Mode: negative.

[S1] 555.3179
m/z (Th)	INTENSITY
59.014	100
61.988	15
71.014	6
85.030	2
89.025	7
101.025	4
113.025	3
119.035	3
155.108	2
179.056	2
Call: Tentative formulas, best first: C30H43N4O6- 0.23. Small ions: 89.025 C3H5O3-, 71.014 C3H3O2-, 59.014 C2H3O2-. Energy setting: 27.5.

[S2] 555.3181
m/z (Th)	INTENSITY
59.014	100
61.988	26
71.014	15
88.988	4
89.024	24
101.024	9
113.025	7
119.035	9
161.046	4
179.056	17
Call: Tentative formulas, best first: C30H43N4O6- 0.35. Small ions: 119.035 C4H7O4-, 101.024 C4H5O3-, 89.024 C3H5O3-, 71.014 C3H3O2-, 59.014 C2H3O2-. Commonly read as 89.024 (lactate), though other structures fit. Energy setting: 27.5.

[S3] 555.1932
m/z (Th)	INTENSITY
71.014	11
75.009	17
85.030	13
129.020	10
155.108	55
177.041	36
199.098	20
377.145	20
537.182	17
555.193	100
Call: Tentative formulas, best first: C22H35O16- 0.69; C23H31N4O12- 0.26. If C22H35O16-: main product ions: 377.145 C16H25O10-, 199.098 C10H15O4-, 177.041 C6H9O6-, 155.108 C9H15O2-. Energy setting: 27.5.

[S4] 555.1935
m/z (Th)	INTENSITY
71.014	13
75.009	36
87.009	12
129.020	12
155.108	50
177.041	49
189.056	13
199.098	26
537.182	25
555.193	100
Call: Tentative formulas, best first: C22H35O16- 0.66; C23H31N4O12- 0.32. If C22H35O16-: main product ions: 177.041 C6H9O6-, 155.108 C9H15O2-. Energy setting: 27.5.

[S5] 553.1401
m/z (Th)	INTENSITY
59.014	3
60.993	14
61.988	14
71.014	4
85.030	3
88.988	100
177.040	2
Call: Main product ions: 88.988 C2HO4-, 60.993 CHO3-. Tentative composition C21H29O17-. Energy setting: 27.5.

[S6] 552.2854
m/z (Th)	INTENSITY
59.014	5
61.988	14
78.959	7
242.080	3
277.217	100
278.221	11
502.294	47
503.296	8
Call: Fragment formulas: 277.217 C18H29O2-, 59.014 C2H3O2-. Tentative composition C26H48ClNO7P-. Energy setting: 27.5.

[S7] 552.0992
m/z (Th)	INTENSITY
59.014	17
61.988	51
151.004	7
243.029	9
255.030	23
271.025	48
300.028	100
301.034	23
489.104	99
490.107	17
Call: Tentative formulas, best first: C15H28N3O15P2- 0.89. Small ions: 59.014 C2H3O2-. Energy setting: 27.5.

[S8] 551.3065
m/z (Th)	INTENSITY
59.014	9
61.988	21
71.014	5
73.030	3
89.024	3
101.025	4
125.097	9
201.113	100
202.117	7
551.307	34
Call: Fragments: 201.113 C10H17O4-, 125.097 C8H13O-, 71.014 C3H3O2-, 59.014 C2H3O2-. Tentative composition C26H47O12-. Energy setting: 27.5.

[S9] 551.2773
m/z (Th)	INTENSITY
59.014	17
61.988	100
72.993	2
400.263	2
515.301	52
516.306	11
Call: Mass differences fit HCl to 515.301. Small ions: 59.014 C2H3O2-. Energy setting: 27.5.

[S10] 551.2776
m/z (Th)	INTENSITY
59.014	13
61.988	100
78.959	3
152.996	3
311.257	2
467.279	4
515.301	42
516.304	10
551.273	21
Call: Mass differences fit HCl to 515.301. Small ions: 59.014 C2H3O2-. Energy setting: 27.5.

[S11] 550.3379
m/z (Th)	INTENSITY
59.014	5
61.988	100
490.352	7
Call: Tentative composition C30H48NO8-. Energy setting: 27.5.

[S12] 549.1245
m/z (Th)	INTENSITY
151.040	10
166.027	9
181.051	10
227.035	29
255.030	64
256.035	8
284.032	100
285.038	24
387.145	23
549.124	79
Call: Fragments: 387.145 C21H23O7-, 227.035 C13H7O4-, 181.051 C9H9O4-. [M-H]- of C25H26O14; a weak lead is O=c1c(OC2OC(CO)C(O)C2OC2OCC(O)C(O)C2O)c(-c2ccc(O)cc2)oc2cc(O)cc(O)c12 or something close to it. Energy setting: 27.5.
Chance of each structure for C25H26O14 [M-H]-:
O=c1c(OC2OC(CO)C(O)C2OC2OCC(O)C(O)C2O)c(-c2ccc(O)cc2)oc2cc(O)cc(O)c12 (0.35)
none of these (0.65)

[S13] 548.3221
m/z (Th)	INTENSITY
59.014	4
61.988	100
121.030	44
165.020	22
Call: Tentative formulas, best first: C30H46NO8- 0.90. If C30H46NO8-: fragments: 165.020 C8H5O4-, 121.030 C7H5O2-, 59.014 C2H3O2-. Energy setting: 27.5.

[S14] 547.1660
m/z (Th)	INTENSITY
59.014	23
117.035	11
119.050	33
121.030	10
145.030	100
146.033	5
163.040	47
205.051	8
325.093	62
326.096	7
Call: Main product ions: 325.093 C15H17O8-, 145.030 C9H5O2-. Likely formula C21H28O13 ([M+CH3COO]-, ion C23H31O15-). Energy setting: 27.5.
Chance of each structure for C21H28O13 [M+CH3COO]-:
O=C(C=Cc1ccc(OC2OC(CO)C(O)C(O)C2O)cc1)OC1OC(CO)C(O)C(O)C1O (in silico) (0.14)
none of these (0.86)

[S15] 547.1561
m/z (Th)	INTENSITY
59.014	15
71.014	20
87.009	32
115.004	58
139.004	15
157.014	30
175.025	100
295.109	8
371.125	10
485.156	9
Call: Fragment formulas: 175.025 C6H7O6-, 157.014 C6H5O5-, 115.004 C4H3O4-, 87.009 C3H3O3-. Tentative composition C25H27N2O12-. Energy setting: 27.5.

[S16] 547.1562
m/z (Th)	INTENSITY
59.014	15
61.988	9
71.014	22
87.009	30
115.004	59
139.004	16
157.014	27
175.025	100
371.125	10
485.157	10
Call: Main product ions: 175.025 C6H7O6-, 115.004 C4H3O4-. Tentative composition C25H27N2O12-. Energy setting: 27.5.

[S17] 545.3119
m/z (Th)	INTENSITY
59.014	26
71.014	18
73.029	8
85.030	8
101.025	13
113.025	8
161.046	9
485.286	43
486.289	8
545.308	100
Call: Small ions: 161.046 C6H9O5-, 113.025 C5H5O3-, 101.025 C4H5O3-, 71.014 C3H3O2-, 59.014 C2H3O2-. Commonly read as 161.046 (hexose fragment), 113.025 (hexuronic acid or hexose fragment), though other structures fit. Energy setting: 27.5.

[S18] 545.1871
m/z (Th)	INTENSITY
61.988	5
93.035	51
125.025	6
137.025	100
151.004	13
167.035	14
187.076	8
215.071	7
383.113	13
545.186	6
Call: Fragments: 167.035 C8H7O4-, 137.025 C7H5O3-, 93.035 C6H5O-. Likely formula C24H34O14 ([M-H]-, ion C24H33O14-). Energy setting: 27.5.

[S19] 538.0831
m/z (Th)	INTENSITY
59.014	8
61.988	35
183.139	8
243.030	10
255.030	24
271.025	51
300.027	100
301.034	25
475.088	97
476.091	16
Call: Tentative formulas, best first: C14H26N3O15P2- 0.80. If C14H26N3O15P2-: assigned ions: 300.027 C11H11NO7P-, 183.139 C11H19O2-, 59.014 C2H3O2-. Energy setting: 27.5.

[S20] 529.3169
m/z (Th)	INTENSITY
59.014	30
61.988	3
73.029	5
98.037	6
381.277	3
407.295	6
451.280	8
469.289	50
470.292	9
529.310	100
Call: Small ions: 73.029 C3H5O2-, 59.014 C2H3O2-. Energy setting: 27.5.

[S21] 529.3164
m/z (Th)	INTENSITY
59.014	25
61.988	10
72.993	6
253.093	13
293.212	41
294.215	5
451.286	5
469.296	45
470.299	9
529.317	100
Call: Main product ions: 469.296 C29H41O5-, 293.212 C18H29O3-, 59.014 C2H3O2-. Tentative composition C31H45O7-. Energy setting: 27.5.

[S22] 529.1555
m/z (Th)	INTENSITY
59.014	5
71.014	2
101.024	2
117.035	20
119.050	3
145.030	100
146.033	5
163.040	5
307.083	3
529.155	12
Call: Fragment formulas: 145.030 C9H5O2-, 117.035 C8H5O-. [M-H]- of C23H30O14; a weak lead is CC(=O)OC1C(OC2(CO)OC(CO)C(O)C2OC(=O)C=Cc2ccc(O)cc2)OC(CO)C(O)C1O or something close to it. Energy setting: 27.5.
Chance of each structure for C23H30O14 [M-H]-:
CC(=O)OC1C(OC2(CO)OC(CO)C(O)C2OC(=O)C=Cc2ccc(O)cc2)OC(CO)C(O)C1O (0.19)
none of these (0.81)

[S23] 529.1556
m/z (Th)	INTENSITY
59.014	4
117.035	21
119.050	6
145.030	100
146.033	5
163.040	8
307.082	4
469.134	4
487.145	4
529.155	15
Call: Assigned ions: 163.040 C9H7O3-, 145.030 C9H5O2-, 119.050 C8H7O-, 117.035 C8H5O-. [M-H]- of C23H30O14; a weak lead is CC(=O)OC1C(OC2(CO)OC(CO)C(O)C2OC(=O)C=Cc2ccc(O)cc2)OC(CO)C(O)C1O or something close to it. Likely class: Cinnamic acids and derivatives. Energy setting: 27.5.
Chance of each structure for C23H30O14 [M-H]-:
CC(=O)OC1C(OC2(CO)OC(CO)C(O)C2OC(=O)C=Cc2ccc(O)cc2)OC(CO)C(O)C1O (0.19)
none of these (0.81)

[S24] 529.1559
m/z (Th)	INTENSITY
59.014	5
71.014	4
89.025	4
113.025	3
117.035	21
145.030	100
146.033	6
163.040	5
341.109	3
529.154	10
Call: Peaks explained: 145.030 C9H5O2-, 117.035 C8H5O-, 59.014 C2H3O2-. [M-H]- of C23H30O14; a weak lead is CC(=O)OC1C(OC2(CO)OC(CO)C(O)C2OC(=O)C=Cc2ccc(O)cc2)OC(CO)C(O)C1O or something close to it. Energy setting: 27.5.
Chance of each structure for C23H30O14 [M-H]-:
CC(=O)OC1C(OC2(CO)OC(CO)C(O)C2OC(=O)C=Cc2ccc(O)cc2)OC(CO)C(O)C1O (0.19)
none of these (0.81)

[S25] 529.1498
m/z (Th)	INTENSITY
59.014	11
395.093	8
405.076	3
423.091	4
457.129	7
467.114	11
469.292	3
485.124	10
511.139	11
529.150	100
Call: Tentative composition C30H25O9-. Energy setting: 27.5.

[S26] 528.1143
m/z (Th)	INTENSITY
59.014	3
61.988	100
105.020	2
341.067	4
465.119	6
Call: Tentative formulas, best first: C25H22NO12- 0.85; C17H28N3O12P2- 0.13. Energy setting: 27.5.

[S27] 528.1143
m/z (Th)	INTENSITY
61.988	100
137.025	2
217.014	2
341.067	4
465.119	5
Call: Tentative formulas, best first: C25H22NO12- 0.89. Energy setting: 27.5.

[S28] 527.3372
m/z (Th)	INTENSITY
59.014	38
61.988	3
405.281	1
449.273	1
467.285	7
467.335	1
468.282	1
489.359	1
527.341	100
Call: Tentative composition C32H47O6-. Energy setting: 27.5.

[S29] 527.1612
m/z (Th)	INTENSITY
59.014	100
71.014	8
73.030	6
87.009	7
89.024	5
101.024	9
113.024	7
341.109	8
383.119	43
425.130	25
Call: Assigned ions: 425.130 C16H25O13-, 383.119 C14H23O12-, 59.014 C2H3O2-. Likely formula C20H32O16 ([M-H]-, ion C20H31O16-). Energy setting: 27.5.

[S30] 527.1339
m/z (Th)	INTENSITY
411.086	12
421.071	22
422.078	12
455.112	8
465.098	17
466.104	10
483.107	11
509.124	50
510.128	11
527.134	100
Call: Likely formula C30H24O9 ([M-H]-, ion C30H23O9-). Energy setting: 27.5.
Chance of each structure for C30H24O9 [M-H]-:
Chrysoaphin-sl-1, CC1OC(C)C2OC3=CC(=O)c4c(O)c5c6c7c8c9c(c(O)c1c2c9c3c47)C(=O)CC8(O)OC6C(C)OC5C (0.32)
none of these (0.68)

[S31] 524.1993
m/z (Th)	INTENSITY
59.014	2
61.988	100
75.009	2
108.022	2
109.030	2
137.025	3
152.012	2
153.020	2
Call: Tentative formulas, best first: C21H34NO14- 0.40. Energy setting: 27.5.

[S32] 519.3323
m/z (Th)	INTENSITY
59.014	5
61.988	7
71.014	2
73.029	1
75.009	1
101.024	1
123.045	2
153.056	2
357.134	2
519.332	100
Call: Small ions: 153.056 C8H9O3-, 123.045 C7H7O2-, 75.009 C2H3O3-, 71.014 C3H3O2-, 59.014 C2H3O2-. Energy setting: 27.5.

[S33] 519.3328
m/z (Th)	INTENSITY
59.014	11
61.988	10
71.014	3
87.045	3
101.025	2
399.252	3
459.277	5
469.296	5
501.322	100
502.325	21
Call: Fragments: 501.322 C30H45O6-, 469.296 C29H41O5-, 59.014 C2H3O2-. Tentative composition C30H47O7-. Energy setting: 27.5.

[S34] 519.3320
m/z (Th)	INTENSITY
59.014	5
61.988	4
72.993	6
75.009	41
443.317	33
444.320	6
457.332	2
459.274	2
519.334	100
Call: Fragments: 443.317 C28H43O4-, 75.009 C2H3O3-, 72.993 C2HO3-. Tentative composition C30H47O7-. Energy setting: 27.5.
